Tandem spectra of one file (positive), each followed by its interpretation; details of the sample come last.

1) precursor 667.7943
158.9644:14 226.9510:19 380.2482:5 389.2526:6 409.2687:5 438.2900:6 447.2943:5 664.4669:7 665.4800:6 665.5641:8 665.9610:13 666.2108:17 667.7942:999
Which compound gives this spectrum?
Reads as inorganic or metal-containing ion. A better scan would help confirm this. Elutes at 11.3 min.

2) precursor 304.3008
80.0495:185[C5H6N+] 129.9901:55 304.3001:999[C21H38N+ (precursor)]
Which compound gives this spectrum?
Cetylpyridinium, CCCCCCCCCCCCCCCC[n+]1ccccc1 or a close isomer (C21H38N, [M]+). Class: Pyridines and derivatives. Elutes at 11.7 min.
Candidates for C21H38N [M]+, with the chance of each: 0.91 Cetylpyridinium, CCCCCCCCCCCCCCCC[n+]1ccccc1; 0.09 none of these

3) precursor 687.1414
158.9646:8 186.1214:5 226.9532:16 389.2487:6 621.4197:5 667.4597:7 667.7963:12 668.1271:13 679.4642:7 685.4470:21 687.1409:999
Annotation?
Reads as inorganic or metal-containing ion. A better scan would help confirm this. Elutes at 11.5 min.

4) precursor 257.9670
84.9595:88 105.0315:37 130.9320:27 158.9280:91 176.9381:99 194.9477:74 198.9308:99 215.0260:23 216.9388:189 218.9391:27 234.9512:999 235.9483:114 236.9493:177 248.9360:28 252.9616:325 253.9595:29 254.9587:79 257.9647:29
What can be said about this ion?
Reads as inorganic or metal-containing ion. Elutes at 12.5 min.

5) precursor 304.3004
80.0499:170[C5H6N+] 212.2369:56[C14H30N+ (C7H8 lost)] 304.3010:999[C21H38N+ (precursor)]
Identity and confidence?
[M]+ of C21H38N; a weak lead is Cetylpyridinium, CCCCCCCCCCCCCCCC[n+]1ccccc1 or something close to it. A better scan would help confirm this. Elutes at 12.2 min.
Candidates for C21H38N [M]+, with the chance of each: 0.61 Cetylpyridinium, CCCCCCCCCCCCCCCC[n+]1ccccc1; 0.05 Benzododecinium, CCCCCCCCCCCC[N+](C)(C)Cc1ccccc1; 0.34 none of these

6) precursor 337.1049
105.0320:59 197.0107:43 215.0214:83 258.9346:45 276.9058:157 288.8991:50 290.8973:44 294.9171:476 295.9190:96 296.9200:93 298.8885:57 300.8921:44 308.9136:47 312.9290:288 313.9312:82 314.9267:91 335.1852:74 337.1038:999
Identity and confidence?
Best ion formula, uncertain: C18H18NaO5+. This ion alone may not settle the call. Elutes at 12.5 min.

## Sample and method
Species: Homo sapiens
Instrument: impact
Run details: material: feces; method: C18 reverse phase, positive ESI, Bruker Maxis Impact; extract: methanol-water (1:1); clinical group: type 1 diabetes
Project: SEED Grants - - Fecal
Keywords: GNPS, SEED Grants, Metabolomics, Fecal
